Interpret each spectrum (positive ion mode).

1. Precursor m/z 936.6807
intense (> 25 %): m/z 89.060 [C4H9O2+] 133.086
moderate (5–25 %): m/z 85.102 [C6H13+] 87.045 [C4H7O2+] 117.091 [C6H13O2+] 131.070 [C6H11O3+] 177.112 [C8H17O4+]
faint (≤ 5 %): m/z 83.086 90.063 97.102 [C7H13+] 99.117 111.117 134.089 161.117 175.096 221.138 285.278 [C18H37O2+] 329.304 936.682 [precursor]
Result: Tentatively CCCCCCCCCCCCCCOCCOCCOCCOCCOCCOCCOCCOCCOCCOCCOCCOCCOCCOCCOCCOCCO or a related isomer (C46H94O17, [M+NH4]+). Confidence 0.52. RT = 5.6 min.
Chance of each structure for C46H94O17 [M+NH4]+: CCCCCCCCCCCCCCOCCOCCOCCOCCOCCOCCOCCOCCOCCOCCOCCOCCOCCOCCOCCOCCO: 0.41 | other: 0.59

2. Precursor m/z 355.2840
intense (> 25 %): m/z 81.070 [C6H9+] 83.086 [C6H11+] 95.086 [C7H11+] 97.102 [C7H13+] 107.086 [C8H11+] 109.101 [C8H13+] 121.101 123.117 [C9H15+] 133.101 161.132 [C12H17+ (loss of C9H22O4)] 245.226 [C18H29+ (loss of C3H10O4)] 263.237 [C18H31O+ (loss of C3H8O3)] 337.273 [C21H37O3+ (loss of H2O)]
moderate (5–25 %): m/z 93.070 [C7H9+] 119.086 [C9H11+] 135.117 [C10H15+] 137.132 [C10H17+] 147.117 [C11H15+] 149.132 [C11H17+] 163.148 [C12H19+ (loss of C9H20O4)] 175.148 [C13H19+ (loss of C8H20O4)] 264.240
Result: C21H39O4+; most likely C21H38O4 as [M+H]+. No structure assigned. Confidence 0.95. RT = 5.5 min

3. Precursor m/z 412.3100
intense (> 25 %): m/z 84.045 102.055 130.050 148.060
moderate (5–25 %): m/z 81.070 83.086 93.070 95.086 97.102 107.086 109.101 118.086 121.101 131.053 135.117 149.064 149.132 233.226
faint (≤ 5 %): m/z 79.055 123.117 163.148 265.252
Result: Small ions: 149.132 C11H17+, 135.117 C10H15+, 130.050 C5H8NO3+, 118.086 C5H12NO2+, 109.101 C8H13+, 107.086 C8H11+, 102.055 C4H8NO2+, 97.102 C7H13+, 95.086 C7H11+, 93.070 C7H9+, 84.045 C4H6NO+, 83.086 C6H11+, 81.070 C6H9+. Formula: undetermined. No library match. RT = 5.6 min

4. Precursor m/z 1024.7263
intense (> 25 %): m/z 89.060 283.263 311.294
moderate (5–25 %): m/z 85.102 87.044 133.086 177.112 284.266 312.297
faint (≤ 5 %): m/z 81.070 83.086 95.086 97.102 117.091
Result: C50H104NO19+; most likely C50H100O19 as [M+NH4]+. No structure assigned. The selected precursor is its M+2 isotope peak. Confidence 0.78. RT = 5.6 min

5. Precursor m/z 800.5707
intense (> 25 %): m/z 89.060 [C4H9O2+] 281.247 [C18H33O2+]
moderate (5–25 %): m/z 133.086 282.250
faint (≤ 5 %): m/z 81.070 83.086 87.045 [C4H7O2+] 95.086 121.101 177.112 [C8H17O4+] 325.273
Result: C40H82NO14+; most likely C40H78O14 as [M+NH4]+. No structure assigned. Confidence 0.88. RT = 5.6 min.
Chance of each structure for C40H78O14 [M+NH4]+: CCCCCCC=CCCCCCCCC(=O)OCCOCCOCCOCCOCCOCCOCCOCCOCCOCCOCCOCCO (in silico): 0.13 | CCCCCCC(O)CC=CCCCCCCCC(=O)OCCOCCOCCOCCOCCOCCOCCOCCOCCOCCOCCO (in silico): 0.04 | other: 0.83

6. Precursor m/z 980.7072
intense (> 25 %): m/z 89.060 [C4H9O2+] 133.086
moderate (5–25 %): m/z 85.102 [C6H13+] 87.045 [C4H7O2+] 117.091 [C6H13O2+] 131.070 [C6H11O3+] 177.112 [C8H17O4+] 283.263 [C18H35O2+] 311.294 [C20H39O2+]
faint (≤ 5 %): m/z 83.086 90.063 97.102 [C7H13+] 111.117 134.089 161.117 175.096 193.049 221.138 285.278 [C18H37O2+] 329.305 980.701 [precursor]
Result: Tentatively CCCCCCCCCCCCCCOCCOCCOCCOCCOCCOCCOCCOCCOCCOCCOCCOCCOCCOCCOCCOCCOCCO or a related isomer (C48H98O18, [M+NH4]+). Confidence 0.51. RT = 5.6 min.
Chance of each structure for C48H98O18 [M+NH4]+: CCCCCCCCCCCCCCOCCOCCOCCOCCOCCOCCOCCOCCOCCOCCOCCOCCOCCOCCOCCOCCOCCO: 0.30 | other: 0.70

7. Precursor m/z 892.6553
intense (> 25 %): m/z 89.060 [C4H9O2+] 133.086
moderate (5–25 %): m/z 85.102 [C6H13+] 87.045 [C4H7O2+] 117.091 [C6H13O2+] 177.112 [C8H17O4+]
faint (≤ 5 %): m/z 83.086 90.063 97.102 [C7H13+] 111.117 131.070 [C6H11O3+] 134.089 161.117 175.096 221.138 285.278 [C18H37O2+] 329.305 892.658 [precursor]
Result: Tentatively CCCCCCCCCCCCCCOCCOCCOCCOCCOCCOCCOCCOCCOCCOCCOCCOCCOCCOCCOCCO or a related isomer (C44H90O16, [M+NH4]+). Confidence 0.52. RT = 5.6 min.
Chance of each structure for C44H90O16 [M+NH4]+: CCCCCCCCCCCCCCOCCOCCOCCOCCOCCOCCOCCOCCOCCOCCOCCOCCOCCOCCOCCO: 0.33 | other: 0.67

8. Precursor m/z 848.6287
intense (> 25 %): m/z 89.060 [C4H9O2+] 133.086
moderate (5–25 %): m/z 85.102 [C6H13+] 87.045 [C4H7O2+] 117.091 [C6H13O2+] 177.112 [C8H17O4+]
faint (≤ 5 %): m/z 83.086 90.063 97.102 [C7H13+] 111.117 131.070 134.089 161.117 175.096 221.138 285.278 [C18H37O2+] 329.305 848.629 [precursor]
Result: C42H90NO15+; most likely C42H86O15 as [M+NH4]+. No structure assigned. Confidence 0.79. RT = 5.6 min.
Chance of each structure for C42H86O15 [M+NH4]+: CCCCCCCCCCCCCCOCCOCCOCCOCCOCCOCCOCCOCCOCCOCCOCCOCCOCCOCCO: 0.47 | other: 0.53

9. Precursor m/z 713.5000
intense (> 25 %): m/z 89.060 [C4H9O2+] 255.232 [C16H31O2+]
moderate (5–25 %): m/z 87.045 [C4H7O2+] 98.985 133.086 256.235 281.247 [C18H33O2+] 282.251 633.454
faint (≤ 5 %): m/z 81.070 [C6H9+] 83.086 93.070 95.086 [C7H11+] 109.101 177.112 [C8H17O4+] 325.273 634.459
Result: Tentatively CCCCCCCCCCCCCC(=O)OCCOCCOCCOCCOCCOCCOCCOCCOCCOCCOCCO or a related isomer (C36H72O13, [M+H]+). Confidence 0.70. RT = 5.6 min.
Chance of each structure for C36H72O13 [M+H]+: CCCCCCCCCCCCCC(=O)OCCOCCOCCOCCOCCOCCOCCOCCOCCOCCOCCO: 0.70 | other: 0.30

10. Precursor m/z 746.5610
intense (> 25 %): m/z 89.060 [C4H9O2+] 133.086
moderate (5–25 %): m/z 85.102 [C6H13+] 87.045 [C4H7O2+] 117.091 [C6H13O2+] 177.112 [C8H17O4+] 271.263 [C17H35O2+]
faint (≤ 5 %): m/z 83.086 90.063 97.102 99.117 111.117 131.070 134.089 161.117 175.096 183.211 221.138 315.289 729.535 746.561 [precursor]
Result: Tentatively CCCCCCCCCCCCCOCCOCCOCCOCCOCCOCCOCCOCCOCCOCCOCCOCCO or a related isomer (C37H76O13, [M+NH4]+). Confidence 0.51. RT = 5.5 min.
Chance of each structure for C37H76O13 [M+NH4]+: CCCCCCCCCCCCCOCCOCCOCCOCCOCCOCCOCCOCCOCCOCCOCCOCCO: 0.37 | CC(C)CCCCCCCCCCOCCOCCOCCOCCOCCOCCOCCOCCOCCOCCOCCOCCO: 0.04 | other: 0.59

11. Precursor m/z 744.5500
intense (> 25 %): m/z 89.060 [C4H9O2+] 133.086 269.247 [C17H33O2+]
moderate (5–25 %): m/z 85.102 [C6H13+] 87.045 [C4H7O2+] 117.091 [C6H13O2+] 177.112 [C8H17O4+] 270.250
faint (≤ 5 %): m/z 83.086 90.063 97.102 98.985 103.039 131.070 134.089 193.049 221.138 255.232 283.263 [C18H35O2+] 309.278 [C20H37O2+]
Result: C37H78NO13+; most likely C37H74O13 as [M+NH4]+. No structure assigned. Confidence 0.88. RT = 5.7 min.
Chance of each structure for C37H74O13 [M+NH4]+: CCCCCCCCCCCCCCC(=O)OCCOCCOCCOCCOCCOCCOCCOCCOCCOCCOCCO (in silico): 0.19 | other: 0.81

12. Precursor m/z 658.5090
intense (> 25 %): m/z 89.060 [C4H9O2+] 133.086
moderate (5–25 %): m/z 85.102 [C6H13+] 87.045 [C4H7O2+] 117.091 [C6H13O2+] 177.112 [C8H17O4+] 271.263 [C17H35O2+]
faint (≤ 5 %): m/z 83.086 90.063 97.102 99.117 111.117 131.070 134.089 221.138 227.237 315.289 459.280 641.483 642.486 658.509 [precursor]
Result: Tentatively C13-Alcohol-10-ethoxylate, CCCCCCCCCCCCCOCCOCCOCCOCCOCCOCCOCCOCCOCCOCCO or a related isomer (C33H68O11, [M+NH4]+). Confidence 0.52. RT = 5.6 min.
Chance of each structure for C33H68O11 [M+NH4]+: C13-Alcohol-10-ethoxylate, CCCCCCCCCCCCCOCCOCCOCCOCCOCCOCCOCCOCCOCCOCCO: 0.41 | CC(C)CCCCCCCCCCOCCOCCOCCOCCOCCOCCOCCOCCOCCOCCO: 0.05 | other: 0.54

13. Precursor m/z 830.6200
intense (> 25 %): m/z 89.060 [C4H9O2+] 99.081 [C6H11O+] 115.076 [C6H11O2+] 157.122 [C9H17O2+]
moderate (5–25 %): m/z 81.070 [C6H9+] 87.045 [C4H7O2+] 95.086 [C7H11+] 97.065 [C6H9O+] 101.096 [C6H13O+] 117.091 [C6H13O2+] 133.086 158.126 175.133 [C9H19O3+] 177.112 [C8H17O4+] 215.164 [C12H23O3+] 269.247 [C17H33O2+] 311.294 [C20H39O2+] 447.346 [C28H47O4+]
faint (≤ 5 %): m/z 79.055 [C6H7+] 93.070 [C7H9+] 121.101 281.247 [C18H33O2+]
Result: Tentative composition C42H88NO14+. Confidence 0.63. RT = 5.6 min.
Chance of each structure for C42H84O14 [M+NH4]+: C=CCOCC(C)OCC(C)OCC(C)OCC(C)OCC(C)OCC(C)OCC(C)OCC(C)OCC(C)OCC(C)OCC(C)OCC(C)OCC(C)O (in silico): 0.15 | other: 0.85

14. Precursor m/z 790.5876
intense (> 25 %): m/z 89.060 [C4H9O2+] 133.086
moderate (5–25 %): m/z 85.102 [C6H13+] 87.045 [C4H7O2+] 117.091 [C6H13O2+] 177.112 [C8H17O4+] 271.263 [C17H35O2+]
faint (≤ 5 %): m/z 83.086 90.063 97.102 99.117 111.117 131.070 134.089 161.117 175.096 221.138 315.289 790.588 [precursor]
Result: C39H84NO14+; most likely C39H80O14 as [M+NH4]+. No structure assigned. Confidence 0.84. RT = 5.5 min.
Chance of each structure for C39H80O14 [M+NH4]+: CCCCCCCCCCCCCOCCOCCOCCOCCOCCOCCOCCOCCOCCOCCOCCOCCOCCO: 0.45 | CC(C)CCCCCCCCCCOCCOCCOCCOCCOCCOCCOCCOCCOCCOCCOCCOCCOCCO: 0.05 | other: 0.50

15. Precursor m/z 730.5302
intense (> 25 %): m/z 89.060 [C4H9O2+] 103.039 [C4H7O3+] 133.086
moderate (5–25 %): m/z 83.086 [C6H11+] 85.102 [C6H13+] 87.045 [C4H7O2+] 97.102 [C7H13+] 103.076 [C5H11O2+] 117.091 [C6H13O2+] 131.070 [C6H11O3+] 147.065 [C6H11O4+] 177.112 [C8H17O4+] 191.091 [C8H15O5+] 235.117 [C10H19O6+] 255.231 [C16H31O2+] 285.279 [C18H37O2+] 309.278 [C20H37O2+] 730.531 [precursor]
faint (≤ 5 %): m/z 104.043 111.117 310.282 329.305
Result: Tentatively CCCCCCCCCCCCCCOCCOCCOCCOCCOCCOCCOCCOCCOCCOCCOCC(=O)O or a related isomer (C36H72O13, [M+NH4]+). Confidence 0.51. RT = 5.7 min.
Chance of each structure for C36H72O13 [M+NH4]+: CCCCCCCCCCCCCCOCCOCCOCCOCCOCCOCCOCCOCCOCCOCCOCC(=O)O: 0.38 | other: 0.62

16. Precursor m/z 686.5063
intense (> 25 %): m/z 89.060 [C4H9O2+] 255.232 [C16H31O2+]
moderate (5–25 %): m/z 133.086 177.112 [C8H17O4+] 256.235
faint (≤ 5 %): m/z 85.102 87.045 90.063 117.091
Result: Tentatively CCCCCCCCCCCCCC(=O)OCCOCCOCCOCCOCCOCCOCCOCCOCCOCCO or a related isomer (C34H68O12, [M+NH4]+). Confidence 0.63. RT = 5.6 min.
Chance of each structure for C34H68O12 [M+NH4]+: CCCCCCCCCCCCCC(=O)OCCOCCOCCOCCOCCOCCOCCOCCOCCOCCO: 0.63 | other: 0.37

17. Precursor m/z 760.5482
intense (> 25 %): m/z 87.045 [C4H7O2+] 89.060 98.985 [H4O4P+] 103.039 [C4H7O3+] 133.086
moderate (5–25 %): m/z 81.070 [C6H9+] 83.086 [C6H11+] 85.102 [C6H13+] 93.070 [C7H9+] 95.086 [C7H11+] 97.102 [C7H13+] 103.076 [C5H11O2+] 109.101 [C8H13+] 117.091 [C6H13O2+] 121.101 131.070 [C6H11O3+] 147.065 [C6H11O4+] 177.112 255.232 [C16H31O2+] 383.293 447.347 [C28H47O4+] 760.547 [precursor]
Result: Tentative composition C41H79NO9P+. Confidence 0.51. RT = 5.6 min

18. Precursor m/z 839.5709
intense (> 25 %): m/z 839.570 [precursor]
moderate (5–25 %): m/z 89.060 [C4H9O2+] 133.086
faint (≤ 5 %): m/z 79.055 [C6H7+] 81.070 [C6H9+] 85.102 [C6H13+] 87.045 [C4H7O2+] 91.055 [C7H7+] 93.070 [C7H9+] 95.086 [C7H11+] 98.985 105.070 [C8H9+] 107.086 [C8H11+] 117.091 [C6H13O2+] 119.086 [C9H11+] 121.101 131.085 [C10H11+] 145.101 [C11H13+] 177.112 [C8H17O4+] 743.548 760.579 779.415
Result: C41H84NaO15+; most likely C41H84O15 as [M+Na]+. No structure assigned. Another ion of the same compound would help confirm this. Confidence 0.78. RT = 5.5 min

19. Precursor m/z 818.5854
intense (> 25 %): m/z 89.060 [C4H9O2+] 255.232 [C16H31O2+]
moderate (5–25 %): m/z 87.045 [C4H7O2+] 133.086 177.112 [C8H17O4+] 256.235
faint (≤ 5 %): m/z 85.102 [C6H13+] 90.063 117.091
Result: Likely CCCCCCCCCCCCCC(=O)OCCOCCOCCOCCOCCOCCOCCOCCOCCOCCOCCOCCOCCO or a close isomer (C40H80O15, [M+NH4]+). Likely class: Fatty Acyls. Confidence 0.76. RT = 5.5 min.
Chance of each structure for C40H80O15 [M+NH4]+: CCCCCCCCCCCCCC(=O)OCCOCCOCCOCCOCCOCCOCCOCCOCCOCCOCCOCCOCCO: 0.76 | other: 0.24

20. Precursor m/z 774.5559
intense (> 25 %): m/z 87.045 [C4H7O2+] 89.060 [C4H9O2+] 103.039 [C4H7O3+] 133.086 309.278 [C20H37O2+]
moderate (5–25 %): m/z 83.086 [C6H11+] 85.102 [C6H13+] 97.102 [C7H13+] 103.076 [C5H11O2+] 117.091 [C6H13O2+] 131.070 [C6H11O3+] 147.065 [C6H11O4+] 177.112 [C8H17O4+] 255.231 [C16H31O2+] 310.282 774.557 [precursor]
faint (≤ 5 %): m/z 90.063 95.086 [C7H11+] 175.096 [C8H15O4+] 191.091 [C8H15O5+] 221.138 [C10H21O5+] 285.279 [C18H37O2+]
Result: C38H80NO14+; most likely C38H76O14 as [M+NH4]+. No structure assigned. Confidence 0.79. RT = 5.7 min.
Chance of each structure for C38H76O14 [M+NH4]+: CCCCCCCCCCCCCCOCCOCCOCCOCCOCCOCCOCCOCCOCCOCCOCCOCC(=O)O: 0.16 | CCCCCCCCCCCCOCCOCCOCCOCCOCCOCCOCCOCCOCCOCCOCCOCCC(=O)OC: 0.05 | CCCCCCCCCCCCCCOC(=O)COCCOCCOCCOCCOCCOCCOCCOCCOCCOCCOCCO (in silico): 0.03 | other: 0.76

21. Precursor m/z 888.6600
intense (> 25 %): m/z 89.060 [C4H9O2+] 99.081 [C6H11O+] 115.076 [C6H11O2+] 157.122 [C9H17O2+]
moderate (5–25 %): m/z 81.070 [C6H9+] 87.045 [C4H7O2+] 93.070 [C7H9+] 95.086 [C7H11+] 97.065 [C6H9O+] 101.096 [C6H13O+] 109.103 117.091 [C6H13O2+] 121.103 133.086 135.117 [C10H15+] 145.101 [C11H13+] 158.125 215.167 281.248 [C18H33O2+] 283.263 [C18H35O2+] 393.350 453.371 [C31H49O2+]
Result: Tentative composition C45H94NO15+. Another ion of the same compound would help confirm this. Confidence 0.84. RT = 5.7 min

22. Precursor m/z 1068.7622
intense (> 25 %): m/z 87.045 [C4H7O2+] 89.060 [C4H9O2+] 133.086
moderate (5–25 %): m/z 85.102 [C6H13+] 117.091 [C6H13O2+] 131.070 [C6H11O3+] 177.112 [C8H17O4+]
faint (≤ 5 %): m/z 83.086 90.063 91.055 95.086 97.102 [C7H13+] 107.070 111.117 113.060 134.089 161.117 175.096 193.049 221.138 285.278 447.347
Result: Tentatively CCCCCCCCCCCCCCOCCOCCOCCOCCOCCOCCOCCOCCOCCOCCOCCOCCOCCOCCOCCOCCOCCOCCOCCO or a related isomer (C52H106O20, [M+NH4]+). Confidence 0.51. RT = 5.6 min.
Chance of each structure for C52H106O20 [M+NH4]+: CCCCCCCCCCCCCCOCCOCCOCCOCCOCCOCCOCCOCCOCCOCCOCCOCCOCCOCCOCCOCCOCCOCCOCCO: 0.34 | other: 0.66

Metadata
Organism or sample type: Homo sapiens
MS platform: Q Exactive
Preparation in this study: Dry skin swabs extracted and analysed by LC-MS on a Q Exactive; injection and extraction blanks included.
Time: 12 days since placement
Material: skin swab, left hip (dry swab)
Clinical group: post rupture
Project: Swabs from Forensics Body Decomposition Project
Tags: Corpse, Swab, Decomposition
